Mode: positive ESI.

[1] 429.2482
1. 125.0962	1.00
2. 427.2645	0.87
3. 97.1016	0.84 "C7H13+"
4. 427.2265	0.83
5. 139.1120	0.74 "C9H15O+"
6. 171.1018	0.62 "C9H15O3+"
7. 121.1006	0.61 "C9H13+"
8. 133.1007	0.49 "C10H13+"
9. 426.2577	0.47
10. 93.0713	0.46
11. 241.1422	0.45 "C13H21O4+"
12. 149.0959	0.44 "C10H13O+"
13. 153.0899	0.44 "C9H13O2+"
14. 185.1167	0.44 "C10H17O3+"
15. 163.1101	0.39
16. 107.0858	0.38 "C8H11+"
17. 97.0647	0.38 "C6H9O+"
18. 227.1273	0.37 "C12H19O4+"
19. 253.1462	0.36
20. 151.1120	0.35 "C10H15O+"
21. 109.1012	0.30 "C8H13+"
22. 123.0797	0.30 "C8H11O+"
Assignment: Ion formula probably C22H37O8+. A better scan would help confirm this. (p = 0.78). Elutes at 5.7 min.

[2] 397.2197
1. 395.2398	1.00
2. 397.2196	0.89 "C19H34NaO7+ (precursor)"
3. 209.1159	0.24
4. 133.1015	0.23 "C10H13+"
5. 125.0951	0.21
6. 165.1282	0.19 "C11H17O+"
7. 149.0942	0.18 "C8H14NaO+"
8. 123.0796	0.14 "C8H11O+"
9. 151.1118	0.13 "C10H15O+"
10. 137.0954	0.13 "C9H13O+"
11. 119.0864	0.13 "C9H11+"
12. 145.1009	0.13 "C11H13+"
13. 193.1217	0.12 "C12H17O2+"
14. 93.0713	0.12
15. 151.0738	0.12 "C7H12NaO2+"
16. 211.1275	0.12
17. 147.1161	0.12 "C11H15+"
18. 179.1035	0.12 "C9H16NaO2+"
19. 163.1111	0.12 "C11H15O+"
20. 189.1295	0.11
21. 171.1133	0.11
22. 127.1111	0.11 "C8H15O+"
Assignment: Ion formula probably C19H34NaO7+. This spectrum alone may not be enough to confirm it. (p = 0.58). Elutes at 5.7 min.

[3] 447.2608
1. 241.1428	1.00 "C13H21O4+"
2. 227.1276	0.92 "C12H19O4+"
3. 139.1116	0.75 "C9H15O+"
4. 125.0959	0.67
5. 429.2487	0.56 "C22H37O8+ loss of H2O"
6. 171.1015	0.54 "C9H15O3+"
7. 245.1387	0.53 "C12H21O5+"
8. 259.1531	0.51 "C13H23O5+"
9. 203.1281	0.41 "C10H19O4+"
10. 185.1161	0.38 "C10H17O3+"
11. 121.1013	0.36 "C9H13+"
12. 97.1016	0.33 "C7H13+"
13. 445.2216	0.30
14. 411.2367	0.30 "C22H35O7+ loss of 2 H2O"
15. 445.2564	0.29
16. 189.1111	0.20 "C9H17O4+"
17. 228.1308	0.19
18. 135.0797	0.16 "C9H11O+"
19. 107.0852	0.16 "C8H11+"
20. 242.1451	0.14
21. 153.0907	0.13 "C9H13O2+"
22. 193.1205	0.12
Assignment: Ion formula probably C22H39O9+. Elutes at 5.7 min.

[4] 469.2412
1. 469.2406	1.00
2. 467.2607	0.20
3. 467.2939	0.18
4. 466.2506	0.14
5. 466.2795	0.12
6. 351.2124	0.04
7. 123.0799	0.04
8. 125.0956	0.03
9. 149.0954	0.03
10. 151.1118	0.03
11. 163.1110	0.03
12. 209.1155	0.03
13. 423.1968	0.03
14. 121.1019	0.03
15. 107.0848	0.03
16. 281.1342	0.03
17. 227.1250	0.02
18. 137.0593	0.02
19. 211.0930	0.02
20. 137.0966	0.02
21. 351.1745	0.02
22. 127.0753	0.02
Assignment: The ion is C22H38NaO9+. A better scan would help confirm this. Elutes at 5.7 min.

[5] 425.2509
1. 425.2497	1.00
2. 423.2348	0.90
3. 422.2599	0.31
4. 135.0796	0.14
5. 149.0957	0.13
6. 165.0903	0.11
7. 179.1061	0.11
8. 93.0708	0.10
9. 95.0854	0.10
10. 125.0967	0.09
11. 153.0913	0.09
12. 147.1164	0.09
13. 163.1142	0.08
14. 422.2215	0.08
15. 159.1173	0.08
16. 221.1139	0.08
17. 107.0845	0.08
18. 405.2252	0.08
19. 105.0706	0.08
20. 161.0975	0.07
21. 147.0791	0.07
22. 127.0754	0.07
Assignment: Ion formula probably C21H38NaO7+. Another ion of the same compound would help confirm this. Elutes at 5.7 min.

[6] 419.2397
1. 419.2415	1.00 "C22H36NaO6+ (precursor)"
2. 417.2246	0.25
3. 417.2599	0.23
4. 227.1292	0.08 "C12H19O4+"
5. 125.0966	0.06
6. 233.1142	0.06 "C12H18NaO3+"
7. 107.0855	0.04 "C8H11+"
8. 109.1009	0.04 "C8H13+"
9. 171.1016	0.04 "C9H15O3+"
10. 211.0936	0.04 "C9H16NaO4+"
11. 245.1388	0.04 "C12H21O5+"
12. 361.2347	0.04
13. 189.1115	0.03 "C9H17O4+"
14. 229.1439	0.03 "C12H21O4+"
15. 135.0815	0.03 "C9H11O+"
16. 155.1046	0.03 "C7H16NaO2+"
17. 95.0862	0.02 "C7H11+"
18. 133.1016	0.02 "C10H13+"
19. 97.1021	0.02 "C7H13+"
20. 265.1411	0.02
21. 109.0648	0.02 "C7H9O+"
22. 191.1061	0.02 "C12H15O2+"
Assignment: Ion formula probably C22H36NaO6+. A better scan would help confirm this. (p = 0.71). Elutes at 5.8 min.

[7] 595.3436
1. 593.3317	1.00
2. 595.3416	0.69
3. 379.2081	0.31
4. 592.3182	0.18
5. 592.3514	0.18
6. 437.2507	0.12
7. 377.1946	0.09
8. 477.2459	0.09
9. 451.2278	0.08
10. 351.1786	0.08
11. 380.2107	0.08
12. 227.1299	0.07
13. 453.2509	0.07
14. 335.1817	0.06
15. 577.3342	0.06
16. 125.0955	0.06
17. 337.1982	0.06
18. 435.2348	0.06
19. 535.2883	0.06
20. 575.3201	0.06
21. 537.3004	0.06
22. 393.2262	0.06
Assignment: Ion formula probably C30H52NaO10+. Elutes at 5.8 min.

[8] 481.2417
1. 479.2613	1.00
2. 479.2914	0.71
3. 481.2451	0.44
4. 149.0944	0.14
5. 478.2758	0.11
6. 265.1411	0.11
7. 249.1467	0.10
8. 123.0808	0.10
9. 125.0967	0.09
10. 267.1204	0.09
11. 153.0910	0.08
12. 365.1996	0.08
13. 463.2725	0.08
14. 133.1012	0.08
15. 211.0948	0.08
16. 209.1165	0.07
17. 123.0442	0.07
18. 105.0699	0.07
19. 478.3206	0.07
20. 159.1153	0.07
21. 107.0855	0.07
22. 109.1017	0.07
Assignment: Low-mass fragments fit 133.1012 C10H13+, 109.1017 C8H13+, 107.0855 C8H11+, 105.0699 C8H9+. No formula scored well. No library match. Elutes at 5.8 min.

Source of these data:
Source: Homo sapiens
Acquired on: maXis
Study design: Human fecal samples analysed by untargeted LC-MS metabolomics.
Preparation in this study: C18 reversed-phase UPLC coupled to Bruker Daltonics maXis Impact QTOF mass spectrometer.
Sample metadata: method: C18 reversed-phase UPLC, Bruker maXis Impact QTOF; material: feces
Project: ONR - Human- QTOF
